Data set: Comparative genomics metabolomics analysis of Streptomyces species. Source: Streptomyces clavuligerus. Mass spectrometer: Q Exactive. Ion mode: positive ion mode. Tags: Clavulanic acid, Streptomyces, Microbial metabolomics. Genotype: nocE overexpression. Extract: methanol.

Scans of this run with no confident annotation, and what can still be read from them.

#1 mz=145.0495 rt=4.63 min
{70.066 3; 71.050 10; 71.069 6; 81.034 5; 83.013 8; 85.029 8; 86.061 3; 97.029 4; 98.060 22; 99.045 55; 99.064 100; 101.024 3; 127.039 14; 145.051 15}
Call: Losses from the precursor: H2O to 127.039, CH2O2 to 99.045, C2H2O3 to 71.050. Peaks explained: 127.039 C6H7O3+, 99.045 C5H7O2+. Best ion formula, uncertain: C6H9O4+.

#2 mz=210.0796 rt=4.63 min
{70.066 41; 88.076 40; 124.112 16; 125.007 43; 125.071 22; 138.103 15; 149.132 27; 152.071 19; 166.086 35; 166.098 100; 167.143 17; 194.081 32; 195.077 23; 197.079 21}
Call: Best ion formula, uncertain: C7H16NO4S+. A better scan would help confirm this. Some main peaks are unassigned, so the spectrum may be mixed.

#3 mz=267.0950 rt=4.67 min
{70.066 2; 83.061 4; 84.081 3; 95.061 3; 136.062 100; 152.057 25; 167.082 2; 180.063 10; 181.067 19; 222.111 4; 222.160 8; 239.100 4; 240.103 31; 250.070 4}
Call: Best ion formula, uncertain: C10H16N2NaO5+. Another ion of the same compound would help confirm this. Estimated probability 0.79.

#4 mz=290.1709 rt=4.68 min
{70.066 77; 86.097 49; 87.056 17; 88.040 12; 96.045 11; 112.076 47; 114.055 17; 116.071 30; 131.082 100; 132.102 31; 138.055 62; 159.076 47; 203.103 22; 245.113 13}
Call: Losses from the precursor: C2H7N to 245.113. Best ion formula, uncertain: C12H24N3O5+. Estimated probability 0.71.

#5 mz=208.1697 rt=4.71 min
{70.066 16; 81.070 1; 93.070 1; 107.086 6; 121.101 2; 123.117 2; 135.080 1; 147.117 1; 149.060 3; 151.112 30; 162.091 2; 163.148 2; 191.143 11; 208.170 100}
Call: Losses from the precursor: NH3 to 191.143. Ion C13H22NO+, likely [M+H]+ of C13H21NO; structure open. Estimated probability 0.75.

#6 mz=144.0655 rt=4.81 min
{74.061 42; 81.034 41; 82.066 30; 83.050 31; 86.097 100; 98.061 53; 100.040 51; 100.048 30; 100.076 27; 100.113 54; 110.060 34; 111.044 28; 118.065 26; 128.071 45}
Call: Losses from the precursor: CO2 to 100.076, CH2O2 to 98.061. Peaks explained: 100.040 C4H6NO2+, 98.061 C5H8NO+, 81.034 C5H5O+, 74.061 C3H8NO+. The ion is C6H10NO3+. Estimated probability 0.99.

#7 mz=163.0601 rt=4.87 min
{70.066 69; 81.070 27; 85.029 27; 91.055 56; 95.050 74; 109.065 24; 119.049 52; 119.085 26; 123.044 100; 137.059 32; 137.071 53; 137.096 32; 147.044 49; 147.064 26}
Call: Low-mass fragments fit 109.065 C7H9O+, 95.050 C6H7O+. No confident formula. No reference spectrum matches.

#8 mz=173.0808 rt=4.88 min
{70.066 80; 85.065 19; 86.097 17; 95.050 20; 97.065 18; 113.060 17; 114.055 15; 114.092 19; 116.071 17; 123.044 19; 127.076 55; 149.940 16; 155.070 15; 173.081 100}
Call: Losses from the precursor: H2O to 155.070, CH2O2 to 127.076, C2H4O2 to 113.060. Low-mass fragments fit 155.070 C8H11O3+, 127.076 C7H11O2+, 116.071 C5H10NO2+, 114.055 C5H8NO2+, 113.060 C6H9O2+, 97.065 C6H9O+, 95.050 C6H7O+, 85.065 C5H9O+. No confident formula. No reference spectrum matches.

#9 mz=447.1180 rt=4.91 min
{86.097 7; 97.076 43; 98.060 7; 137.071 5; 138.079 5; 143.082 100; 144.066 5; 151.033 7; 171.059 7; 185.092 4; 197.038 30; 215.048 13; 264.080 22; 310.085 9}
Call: Tentatively Cephamycin C, COC1(NC(=O)CCCC(N)C(=O)O)C(=O)N2C(C(=O)O)=C(COC(N)=O)CSC21 (C16H22N4O9S, [M+H]+). Estimated probability 0.69.
Possible structures for C16H22N4O9S [M+H]+ (probability): Cephamycin C, COC1(NC(=O)CCCC(N)C(=O)O)C(=O)N2C(C(=O)O)=C(COC(N)=O)CSC21, p=69% | not listed, p=31%

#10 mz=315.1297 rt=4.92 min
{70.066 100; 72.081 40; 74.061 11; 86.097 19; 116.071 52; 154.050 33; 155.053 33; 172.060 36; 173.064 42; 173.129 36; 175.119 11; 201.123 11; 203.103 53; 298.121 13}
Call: Ion C12H19N4O6+, likely [M+H]+ of C12H18N4O6; structure open. A better scan would help confirm this. Estimated probability 0.80.

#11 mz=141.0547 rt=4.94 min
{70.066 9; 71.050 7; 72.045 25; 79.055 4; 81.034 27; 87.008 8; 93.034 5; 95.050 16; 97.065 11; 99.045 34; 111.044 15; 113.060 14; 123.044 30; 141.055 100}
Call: Losses from the precursor: H2O to 123.044, C2H2O to 99.045, CH2O2 to 95.050, C2H4O2 to 81.034. Low-mass fragments fit 123.044 C7H7O2+, 113.060 C6H9O2+, 111.044 C6H7O2+, 99.045 C5H7O2+, 97.065 C6H9O+, 95.050 C6H7O+, 87.008 C3H3O3+, 81.034 C5H5O+. No confident formula. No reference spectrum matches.

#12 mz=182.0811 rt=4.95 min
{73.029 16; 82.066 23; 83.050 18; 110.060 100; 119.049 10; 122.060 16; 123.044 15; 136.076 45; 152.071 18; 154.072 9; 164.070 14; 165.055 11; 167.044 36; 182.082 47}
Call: Losses from the precursor: H2O to 164.070, CH2O to 152.071, CH2O2 to 136.076, C2H4O2 to 122.060. Peaks explained: 152.071 C8H10NO2+, 136.076 C8H10NO+, 110.060 C6H8NO+, 82.066 C5H8N+. Ion C9H12NO3+, likely [M+H]+ of C9H11NO3; structure open. Estimated probability 0.84.
Possible structures for C9H11NO3 [M+H]+ (probability): O=C(CCO)Nc1ccc(O)cc1 (in silico), p=21% | 3-hydroxy-N-(2-hydroxyphenyl)propanamide, O=C(CCO)Nc1ccccc1O, p=5% | not listed, p=74%

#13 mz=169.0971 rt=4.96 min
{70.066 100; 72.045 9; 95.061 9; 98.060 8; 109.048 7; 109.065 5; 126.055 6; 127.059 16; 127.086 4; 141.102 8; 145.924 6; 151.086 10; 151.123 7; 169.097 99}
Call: Losses from the precursor: H2O to 151.086. Main product ions: 151.086 C8H11N2O+, 141.102 C7H13N2O+, 98.060 C5H8NO+, 95.061 C5H7N2+, 72.045 C3H6NO+, 70.066 C4H8N+. Tentatively Cyclo(-Ala-Pro), CC1N=C(O)C2CCCN2C1=O (C8H12N2O2, [M+H]+). Class: Carboxylic acids and derivatives. Estimated probability 0.62.
Possible structures for C8H12N2O2 [M+H]+ (probability): Cyclo(-Ala-Pro), CC1N=C(O)C2CCCN2C1=O, p=62% | not listed, p=38%

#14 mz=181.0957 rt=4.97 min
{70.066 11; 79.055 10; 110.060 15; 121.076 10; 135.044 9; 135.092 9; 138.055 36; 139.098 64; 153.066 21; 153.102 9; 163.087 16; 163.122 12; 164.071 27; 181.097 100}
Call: Losses from the precursor: NH3 to 164.071, CO to 153.102, CH2O2 to 135.092. Low-mass fragments fit 153.066 C7H9N2O2+, 139.098 C6H11N4+, 138.055 C7H8NO2+, 135.092 C8H11N2+, 121.076 C7H9N2+, 110.060 C6H8NO+. No confident formula. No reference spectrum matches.

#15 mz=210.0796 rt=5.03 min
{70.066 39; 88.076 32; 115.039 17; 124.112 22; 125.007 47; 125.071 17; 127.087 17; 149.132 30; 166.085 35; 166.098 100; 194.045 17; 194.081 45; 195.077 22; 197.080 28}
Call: Best ion formula, uncertain: C7H16NO4S+. A better scan would help confirm this. Some main peaks are unassigned, so the spectrum may be mixed.

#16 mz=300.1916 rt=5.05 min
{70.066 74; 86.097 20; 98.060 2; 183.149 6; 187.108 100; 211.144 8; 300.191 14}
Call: Ion C14H26N3O4+, likely [M+H]+ of C14H25N3O4; structure open. Class: Carboxylic acids and derivatives. Estimated probability 1.00.
Possible structures for C14H25N3O4 [M+H]+ (probability): Ile-Pro-Ala, CCC(C)C(N)C(=O)N1CCCC1C(=O)NC(C)C(=O)O, p=16% | Leu-Pro-Ala, CC(C)CC(N)C(=O)N1CCCC1C(=O)NC(C)C(=O)O, p=11% | not listed, p=73%

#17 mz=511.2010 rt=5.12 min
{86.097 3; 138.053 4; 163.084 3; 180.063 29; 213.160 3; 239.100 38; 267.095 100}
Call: Best ion formula, uncertain: C20H32N4NaO10+. Estimated probability 0.56.

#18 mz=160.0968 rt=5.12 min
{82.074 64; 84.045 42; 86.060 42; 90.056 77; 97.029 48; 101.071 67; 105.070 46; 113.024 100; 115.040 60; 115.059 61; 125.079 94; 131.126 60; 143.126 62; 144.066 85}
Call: Losses from the precursor: C2H7N to 115.040. Assigned ions: 144.066 C6H10NO3+, 115.040 C5H7O3+, 90.056 C3H8NO2+. Ion C7H14NO3+, likely [M+H]+ of C7H13NO3; structure open. Some main peaks are unassigned, so the spectrum may be mixed.

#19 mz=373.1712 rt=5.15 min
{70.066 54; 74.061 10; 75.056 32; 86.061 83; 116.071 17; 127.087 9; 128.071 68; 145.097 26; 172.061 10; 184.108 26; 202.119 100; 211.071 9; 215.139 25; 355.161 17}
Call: Losses from the precursor: H2O to 355.161. Best ion formula, uncertain: C15H25N4O7+. Estimated probability 0.59.

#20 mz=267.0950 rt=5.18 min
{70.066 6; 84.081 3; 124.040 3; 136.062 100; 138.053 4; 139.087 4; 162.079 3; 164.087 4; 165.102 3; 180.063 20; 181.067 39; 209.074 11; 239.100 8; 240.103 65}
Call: Best ion formula, uncertain: C10H16N2NaO5+. Another ion of the same compound would help confirm this. Estimated probability 0.87.

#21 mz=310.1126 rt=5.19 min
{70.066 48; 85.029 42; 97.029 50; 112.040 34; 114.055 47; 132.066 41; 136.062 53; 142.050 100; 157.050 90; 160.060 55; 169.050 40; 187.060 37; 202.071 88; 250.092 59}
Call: Losses from the precursor: C2H4O2 to 250.092. Ion C11H20NO9+, likely [M+H]+ of C11H19NO9; structure open. Estimated probability 0.90.

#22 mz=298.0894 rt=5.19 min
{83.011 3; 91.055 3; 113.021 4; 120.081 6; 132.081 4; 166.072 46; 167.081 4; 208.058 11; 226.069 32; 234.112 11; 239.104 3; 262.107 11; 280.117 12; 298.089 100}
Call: Assigned ions: 226.069 C8H13NNaO5+, 208.058 C8H11NNaO4+. Ion C11H17NNaO7+, likely [M+Na]+ of C11H17NO7; structure open.

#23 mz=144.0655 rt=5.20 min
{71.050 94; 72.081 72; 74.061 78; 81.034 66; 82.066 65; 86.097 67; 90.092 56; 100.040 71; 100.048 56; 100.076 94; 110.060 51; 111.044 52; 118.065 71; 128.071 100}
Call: Losses from the precursor: CO2 to 100.076. Fragments: 100.076 C5H10NO+, 74.061 C3H8NO+, 72.081 C4H10N+, 71.050 C4H7O+. The ion is C6H10NO3+. Estimated probability 1.00.

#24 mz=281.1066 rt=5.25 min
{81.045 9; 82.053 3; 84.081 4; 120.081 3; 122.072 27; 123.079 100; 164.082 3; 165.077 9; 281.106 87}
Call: Fragment formulas: 165.077 C7H9N4O+, 122.072 C6H8N3+, 81.045 C4H5N2+. Tentatively Cc1ncc(Cn2c(C)c(CCO)sc2=O)c(N)n1 (C12H16N4O2S, [M+H]+). Estimated probability 0.66.
Possible structures for C12H16N4O2S [M+H]+ (probability): Cc1ncc(Cn2c(C)c(CCO)sc2=O)c(N)n1, p=66% | not listed, p=34%

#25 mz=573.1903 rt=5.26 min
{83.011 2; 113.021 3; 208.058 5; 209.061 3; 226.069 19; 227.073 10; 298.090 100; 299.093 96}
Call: Ion C22H34N2NaO14+, likely [2M+Na]+ of C11H17NO7; structure open. Another ion of the same compound would help confirm this. Estimated probability 0.84.

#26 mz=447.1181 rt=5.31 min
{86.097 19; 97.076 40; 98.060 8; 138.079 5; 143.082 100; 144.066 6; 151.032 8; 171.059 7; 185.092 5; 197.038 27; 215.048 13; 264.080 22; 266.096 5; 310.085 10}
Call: Tentatively Cephamycin C, COC1(NC(=O)CCCC(N)C(=O)O)C(=O)N2C(C(=O)O)=C(COC(N)=O)CSC21 (C16H22N4O9S, [M+H]+). Estimated probability 0.69.
Possible structures for C16H22N4O9S [M+H]+ (probability): Cephamycin C, COC1(NC(=O)CCCC(N)C(=O)O)C(=O)N2C(C(=O)O)=C(COC(N)=O)CSC21, p=69% | not listed, p=31%

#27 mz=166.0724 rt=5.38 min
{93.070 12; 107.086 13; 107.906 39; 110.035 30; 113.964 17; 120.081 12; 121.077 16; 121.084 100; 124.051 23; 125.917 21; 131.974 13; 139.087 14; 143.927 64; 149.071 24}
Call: Best ion formula, uncertain: C6H8N5O+. A better scan would help confirm this. Some main peaks are unassigned, so the spectrum may be mixed.

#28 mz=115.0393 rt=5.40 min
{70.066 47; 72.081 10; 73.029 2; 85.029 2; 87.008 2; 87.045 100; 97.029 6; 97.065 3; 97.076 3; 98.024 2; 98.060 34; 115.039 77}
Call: Losses from the precursor: CO to 87.045. Low-mass fragments fit 97.029 C5H5O2+, 87.045 C4H7O2+. No confident formula. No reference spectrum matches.

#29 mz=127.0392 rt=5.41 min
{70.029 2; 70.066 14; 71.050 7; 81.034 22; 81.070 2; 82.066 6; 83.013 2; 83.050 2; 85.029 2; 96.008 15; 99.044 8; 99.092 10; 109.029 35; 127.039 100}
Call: Losses from the precursor: H2O to 109.029, CO to 99.044, CH2O2 to 81.034. Low-mass fragments fit 109.029 C6H5O2+, 99.044 C5H7O2+, 96.008 C4H2NO2+, 85.029 C4H5O2+, 83.050 C5H7O+, 83.013 C4H3O2+, 81.034 C5H5O+. No confident formula. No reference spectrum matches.
